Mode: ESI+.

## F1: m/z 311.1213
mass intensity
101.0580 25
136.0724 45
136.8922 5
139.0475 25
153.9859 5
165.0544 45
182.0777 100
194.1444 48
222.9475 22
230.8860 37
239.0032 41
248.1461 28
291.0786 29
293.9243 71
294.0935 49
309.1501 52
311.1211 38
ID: Ion formula probably C14H19N2O6+. A better scan would help confirm this. Some main peaks are unassigned, so the spectrum may be mixed. Retention 57 s.

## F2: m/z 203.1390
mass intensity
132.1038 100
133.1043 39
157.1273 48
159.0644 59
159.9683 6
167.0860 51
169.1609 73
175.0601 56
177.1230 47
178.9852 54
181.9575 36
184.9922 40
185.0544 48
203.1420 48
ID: The ion is C9H19N2O3+. A better scan would help confirm this. Some main peaks are unassigned, so the spectrum may be mixed. Retention 54 s.

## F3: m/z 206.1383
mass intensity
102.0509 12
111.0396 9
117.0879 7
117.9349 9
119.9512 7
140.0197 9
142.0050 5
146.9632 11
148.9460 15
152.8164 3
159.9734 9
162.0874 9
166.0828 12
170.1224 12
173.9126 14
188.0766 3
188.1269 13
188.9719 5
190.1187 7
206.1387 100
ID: The ion is C9H20NO4+. A better scan would help confirm this. Retention 50 s.

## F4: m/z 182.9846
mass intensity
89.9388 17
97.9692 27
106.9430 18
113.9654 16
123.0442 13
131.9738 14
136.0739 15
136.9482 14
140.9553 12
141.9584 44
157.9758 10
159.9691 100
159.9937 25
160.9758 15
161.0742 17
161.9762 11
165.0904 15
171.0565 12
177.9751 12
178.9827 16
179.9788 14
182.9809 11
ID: Likely inorganic or metal-containing ion. A better scan would help confirm this. Retention 48 s.

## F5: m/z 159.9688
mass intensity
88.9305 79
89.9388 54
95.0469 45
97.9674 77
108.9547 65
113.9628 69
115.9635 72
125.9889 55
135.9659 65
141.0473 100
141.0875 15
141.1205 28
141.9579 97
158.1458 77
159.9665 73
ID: Neutral losses: H2O to 141.9579, CH2O2 to 113.9628. Retention 49 s.

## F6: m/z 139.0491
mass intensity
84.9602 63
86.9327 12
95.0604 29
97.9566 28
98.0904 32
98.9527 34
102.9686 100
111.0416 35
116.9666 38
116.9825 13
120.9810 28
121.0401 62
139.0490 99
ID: The ion is C6H7N2O2+. A better scan would help confirm this. Some main peaks are unassigned, so the spectrum may be mixed. Retention 57 s.

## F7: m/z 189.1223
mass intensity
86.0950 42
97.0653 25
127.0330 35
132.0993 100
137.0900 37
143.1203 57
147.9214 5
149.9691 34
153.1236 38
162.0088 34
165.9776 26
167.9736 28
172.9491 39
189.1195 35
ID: The ion is C8H17N2O3+. A better scan would help confirm this. Some main peaks are unassigned, so the spectrum may be mixed. Retention 59 s.

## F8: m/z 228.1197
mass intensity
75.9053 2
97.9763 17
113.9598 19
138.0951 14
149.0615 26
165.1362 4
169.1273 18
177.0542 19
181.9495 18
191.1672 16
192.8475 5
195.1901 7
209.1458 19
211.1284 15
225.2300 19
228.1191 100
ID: The ion is C9H19NNaO4+. Another ion of the same compound would help confirm this. Some main peaks are unassigned, so the spectrum may be mixed. Retention 56 s.

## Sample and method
Organism: Homo sapiens
Acquired on: maXis
Study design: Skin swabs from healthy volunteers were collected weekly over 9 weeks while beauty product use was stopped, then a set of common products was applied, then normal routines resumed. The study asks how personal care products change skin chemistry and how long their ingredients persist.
Treatment: personal products resumed
Material: skin swab, Arm
Time: week 9
Method: C18 positive ESI, maXis Q-TOF
Clinical group: healthy
Project: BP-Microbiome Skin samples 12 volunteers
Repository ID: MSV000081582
